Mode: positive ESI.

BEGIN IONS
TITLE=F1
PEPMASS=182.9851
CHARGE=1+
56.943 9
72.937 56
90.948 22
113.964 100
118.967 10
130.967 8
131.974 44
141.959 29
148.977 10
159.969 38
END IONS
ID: Reads as inorganic or metal-containing ion. Observed at 0.0 min.

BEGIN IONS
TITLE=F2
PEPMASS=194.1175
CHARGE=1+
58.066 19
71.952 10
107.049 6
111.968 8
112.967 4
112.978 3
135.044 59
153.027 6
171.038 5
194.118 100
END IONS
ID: C11H16NO2+; most likely C11H16NO2 as [M]+. No structure assigned. Observed at 0.0 min.
Peaks: 58.066 C3H8N+ loss of C8H8O2; 107.049 C7H7O+ loss of C4H9NO; 135.044 C8H7O2+ loss of C3H9N; 194.118 precursor
Candidates for C11H16NO2 [M]+, with the chance of each: 0.48 (4-carboxyphenyl)methyl-trimethylazanium, C[N+](C)(C)Cc1ccc(C(=O)O)cc1; 0.03 (3-carboxyphenyl)methyl-trimethylazanium, C[N+](C)(C)Cc1cccc(C(=O)O)c1; 0.49 other

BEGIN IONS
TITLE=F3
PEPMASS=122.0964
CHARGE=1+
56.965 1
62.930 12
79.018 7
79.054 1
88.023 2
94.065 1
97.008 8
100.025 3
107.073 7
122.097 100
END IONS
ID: Ion formula C8H12N+; adduct and structure open. Observed at 0.1 min.

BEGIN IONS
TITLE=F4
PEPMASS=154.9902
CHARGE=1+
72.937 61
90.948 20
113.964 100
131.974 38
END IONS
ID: Reads as inorganic or metal-containing ion. Observed at 0.1 min.

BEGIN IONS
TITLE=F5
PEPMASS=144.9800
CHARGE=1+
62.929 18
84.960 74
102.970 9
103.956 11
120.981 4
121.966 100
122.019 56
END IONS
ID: Reads as inorganic or metal-containing ion. Observed at 0.1 min.

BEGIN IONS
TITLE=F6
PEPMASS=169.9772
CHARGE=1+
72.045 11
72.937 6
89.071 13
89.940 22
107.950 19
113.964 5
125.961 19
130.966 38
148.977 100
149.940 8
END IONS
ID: Reads as inorganic or metal-containing ion. Observed at 0.1 min.

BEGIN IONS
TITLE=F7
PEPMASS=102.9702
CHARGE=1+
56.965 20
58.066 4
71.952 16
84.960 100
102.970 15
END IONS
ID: Reads as inorganic or metal-containing ion. Observed at 0.1 min.

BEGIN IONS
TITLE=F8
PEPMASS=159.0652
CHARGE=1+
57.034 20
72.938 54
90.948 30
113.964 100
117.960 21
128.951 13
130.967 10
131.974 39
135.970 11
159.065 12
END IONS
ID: Reads as inorganic or metal-containing ion. A better scan would help confirm this. Observed at 0.1 min.

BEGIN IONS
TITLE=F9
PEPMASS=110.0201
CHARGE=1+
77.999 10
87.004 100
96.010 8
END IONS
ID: Reads as magnesium adduct ion (MgC2H4N3O+). A better scan would help confirm this. Observed at 0.1 min.

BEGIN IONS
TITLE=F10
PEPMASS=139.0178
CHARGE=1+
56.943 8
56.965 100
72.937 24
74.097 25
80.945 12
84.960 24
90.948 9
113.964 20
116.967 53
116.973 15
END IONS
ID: Reads as inorganic or metal-containing ion. Observed at 0.2 min.

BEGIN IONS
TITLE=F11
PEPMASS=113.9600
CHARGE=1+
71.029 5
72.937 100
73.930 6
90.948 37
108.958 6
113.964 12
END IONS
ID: Reads as inorganic or metal-containing ion. Observed at 0.2 min.

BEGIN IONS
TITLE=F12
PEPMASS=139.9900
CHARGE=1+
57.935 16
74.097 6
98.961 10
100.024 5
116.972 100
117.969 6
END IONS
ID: Reads as inorganic or metal-containing ion. Observed at 0.2 min.

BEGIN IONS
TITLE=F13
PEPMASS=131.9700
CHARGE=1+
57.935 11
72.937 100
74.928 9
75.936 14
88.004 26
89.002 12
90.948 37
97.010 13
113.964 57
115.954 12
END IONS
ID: Reads as inorganic or metal-containing ion. A better scan would help confirm this. Observed at 0.2 min.

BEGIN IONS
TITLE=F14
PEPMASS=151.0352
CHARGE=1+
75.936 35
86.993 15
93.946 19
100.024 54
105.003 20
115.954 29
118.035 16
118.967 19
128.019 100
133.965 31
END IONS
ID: Reads as magnesium adduct ion (MgC5H7N2O2+). A better scan would help confirm this. Observed at 0.2 min.

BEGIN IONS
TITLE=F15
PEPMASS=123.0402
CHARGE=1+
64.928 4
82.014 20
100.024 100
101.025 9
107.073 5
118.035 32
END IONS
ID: Reads as magnesium adduct ion (MgC4H7N2O+). Observed at 0.2 min.

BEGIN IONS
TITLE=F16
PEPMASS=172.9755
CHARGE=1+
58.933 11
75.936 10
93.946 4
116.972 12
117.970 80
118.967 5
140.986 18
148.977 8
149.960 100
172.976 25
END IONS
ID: Reads as inorganic or metal-containing ion. Observed at 0.2 min.

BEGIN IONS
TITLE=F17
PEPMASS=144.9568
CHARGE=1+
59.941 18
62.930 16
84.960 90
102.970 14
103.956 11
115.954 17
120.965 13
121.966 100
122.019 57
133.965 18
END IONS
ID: Reads as inorganic or metal-containing ion. Observed at 0.2 min.

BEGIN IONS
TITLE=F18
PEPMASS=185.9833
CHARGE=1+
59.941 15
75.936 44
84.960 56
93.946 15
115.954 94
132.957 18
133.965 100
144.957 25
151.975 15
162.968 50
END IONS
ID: Reads as inorganic or metal-containing ion. Observed at 0.2 min.

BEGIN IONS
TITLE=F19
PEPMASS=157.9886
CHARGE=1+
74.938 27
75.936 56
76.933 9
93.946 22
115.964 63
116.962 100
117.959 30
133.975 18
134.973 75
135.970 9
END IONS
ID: Reads as inorganic or metal-containing ion. Observed at 0.2 min.

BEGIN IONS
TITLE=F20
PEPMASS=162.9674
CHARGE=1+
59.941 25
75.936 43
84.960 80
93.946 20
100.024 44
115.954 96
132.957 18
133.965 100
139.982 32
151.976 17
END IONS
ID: Reads as inorganic or metal-containing ion. Observed at 0.2 min.

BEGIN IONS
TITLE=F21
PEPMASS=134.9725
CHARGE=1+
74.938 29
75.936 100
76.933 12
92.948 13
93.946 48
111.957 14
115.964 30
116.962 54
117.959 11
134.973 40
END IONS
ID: Reads as inorganic or metal-containing ion. Observed at 0.2 min.

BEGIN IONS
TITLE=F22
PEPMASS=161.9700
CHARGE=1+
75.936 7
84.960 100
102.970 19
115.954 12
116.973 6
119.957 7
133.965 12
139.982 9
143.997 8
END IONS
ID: Reads as inorganic or metal-containing ion. Observed at 0.3 min.

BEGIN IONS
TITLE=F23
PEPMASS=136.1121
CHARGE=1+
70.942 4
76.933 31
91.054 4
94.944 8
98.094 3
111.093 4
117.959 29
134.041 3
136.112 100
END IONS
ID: Ion formula C9H14N+; adduct and structure open. Observed at 0.3 min.

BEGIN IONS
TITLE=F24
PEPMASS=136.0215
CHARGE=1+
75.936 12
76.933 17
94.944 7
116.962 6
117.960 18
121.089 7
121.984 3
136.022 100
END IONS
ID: Reads as inorganic or metal-containing ion. Observed at 0.3 min.

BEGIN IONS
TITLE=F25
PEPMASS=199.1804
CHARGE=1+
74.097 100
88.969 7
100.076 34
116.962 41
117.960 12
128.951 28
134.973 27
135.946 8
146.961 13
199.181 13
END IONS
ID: Best ion formula, uncertain: C11H23N2O+. Observed at 0.4 min.
Peaks: 74.097 C4H12N+ loss of C7H11NO; 100.076 C5H10NO+ loss of C6H13N; 199.181 precursor
Candidates for C11H22N2O [M+H]+, with the chance of each: 0.10 3-cyclohexyl-1,1-diethylurea, CCN(CC)C(=O)NC1CCCCC1; 0.90 other

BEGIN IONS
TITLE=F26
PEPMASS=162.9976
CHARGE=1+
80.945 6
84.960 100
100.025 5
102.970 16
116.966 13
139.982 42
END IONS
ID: Reads as inorganic or metal-containing ion. Observed at 0.5 min.

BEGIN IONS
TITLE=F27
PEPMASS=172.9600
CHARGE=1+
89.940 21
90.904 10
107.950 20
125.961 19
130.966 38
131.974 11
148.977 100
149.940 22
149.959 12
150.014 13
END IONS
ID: Reads as inorganic or metal-containing ion. Observed at 0.5 min.

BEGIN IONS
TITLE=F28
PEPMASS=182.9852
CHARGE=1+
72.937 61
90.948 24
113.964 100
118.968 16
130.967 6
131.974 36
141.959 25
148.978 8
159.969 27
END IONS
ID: Reads as inorganic or metal-containing ion. Observed at 0.5 min.

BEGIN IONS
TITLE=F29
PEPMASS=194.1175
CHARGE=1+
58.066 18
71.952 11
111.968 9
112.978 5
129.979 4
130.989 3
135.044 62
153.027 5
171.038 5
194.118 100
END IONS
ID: C11H16NO2+; most likely C11H16NO2 as [M]+. No structure assigned. Observed at 0.6 min.
Peaks: 58.066 C3H8N+ loss of C8H8O2; 135.044 C8H7O2+ loss of C3H9N; 194.118 precursor
Candidates for C11H16NO2 [M]+, with the chance of each: 0.48 (4-carboxyphenyl)methyl-trimethylazanium, C[N+](C)(C)Cc1ccc(C(=O)O)cc1; 0.03 (3-carboxyphenyl)methyl-trimethylazanium, C[N+](C)(C)Cc1cccc(C(=O)O)c1; 0.49 other

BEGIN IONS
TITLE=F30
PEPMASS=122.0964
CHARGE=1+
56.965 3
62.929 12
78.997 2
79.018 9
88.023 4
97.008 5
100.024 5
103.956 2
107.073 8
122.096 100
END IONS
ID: Ion formula C8H12N+; adduct and structure open. Observed at 0.6 min.

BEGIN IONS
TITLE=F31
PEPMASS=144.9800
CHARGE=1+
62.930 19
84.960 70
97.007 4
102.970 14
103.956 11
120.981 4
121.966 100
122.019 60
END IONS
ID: Reads as inorganic or metal-containing ion. Observed at 0.6 min.

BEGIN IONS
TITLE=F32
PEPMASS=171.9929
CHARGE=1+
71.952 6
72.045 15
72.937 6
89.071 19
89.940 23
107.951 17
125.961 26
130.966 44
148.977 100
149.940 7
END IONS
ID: Reads as inorganic or metal-containing ion. Observed at 0.6 min.

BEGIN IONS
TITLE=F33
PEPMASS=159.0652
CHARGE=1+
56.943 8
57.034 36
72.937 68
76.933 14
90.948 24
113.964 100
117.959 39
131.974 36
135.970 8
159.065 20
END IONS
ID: Best ion formula, uncertain: C7H11O4+. This ion alone may not settle the call. Some main peaks are unassigned, so the spectrum may be mixed. Observed at 0.6 min.

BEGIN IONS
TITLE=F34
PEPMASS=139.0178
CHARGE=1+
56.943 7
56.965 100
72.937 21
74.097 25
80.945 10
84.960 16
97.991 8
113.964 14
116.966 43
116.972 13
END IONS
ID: Reads as inorganic or metal-containing ion. Observed at 0.7 min.

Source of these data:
Instrument: Q Exactive
Run type: blank
Dataset: ONR Primary - Rat - fecal
